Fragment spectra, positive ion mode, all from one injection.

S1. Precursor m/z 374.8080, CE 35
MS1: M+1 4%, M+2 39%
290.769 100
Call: Likely inorganic or metal-containing ion. A better scan would help confirm this. Confidence 0.78. Observed at 687 s.

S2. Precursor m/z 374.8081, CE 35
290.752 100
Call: Likely inorganic or metal-containing ion. A better scan would help confirm this. Confidence 0.78. Observed at 684 s.

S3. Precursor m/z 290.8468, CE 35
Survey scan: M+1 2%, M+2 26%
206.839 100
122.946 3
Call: Likely inorganic or metal-containing ion. Confidence 0.80. Observed at 687 s.

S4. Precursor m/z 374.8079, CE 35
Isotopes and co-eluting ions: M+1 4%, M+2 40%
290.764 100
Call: Likely inorganic or metal-containing ion. A better scan would help confirm this. Confidence 0.78. Observed at 685 s.

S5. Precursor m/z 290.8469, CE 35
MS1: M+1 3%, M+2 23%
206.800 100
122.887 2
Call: Likely inorganic or metal-containing ion. A better scan would help confirm this. Confidence 0.78. Observed at 686 s.

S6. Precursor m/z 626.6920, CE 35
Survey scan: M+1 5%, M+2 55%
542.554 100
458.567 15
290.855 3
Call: Likely inorganic or metal-containing ion. A better scan would help confirm this. Confidence 0.78. Observed at 686 s.

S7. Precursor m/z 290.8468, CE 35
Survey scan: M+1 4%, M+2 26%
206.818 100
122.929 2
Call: Likely inorganic or metal-containing ion. A better scan would help confirm this. Confidence 0.78. Observed at 685 s.

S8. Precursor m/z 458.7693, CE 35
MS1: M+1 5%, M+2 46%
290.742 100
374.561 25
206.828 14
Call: Likely inorganic or metal-containing ion. A better scan would help confirm this. Confidence 0.78. Observed at 686 s.

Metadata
Listed for the study as a whole: Petroselinum crispum, blank sample
Acquired on: LTQ-FT (Thermo Fisher Scientific)
This injection: treatment: cultivation shelf grown, 15N labeled; tissue: shoot; organism: Petroselinum crispum; cultivar: Paramount
Data set: LC-MS analysis of parsley
Repository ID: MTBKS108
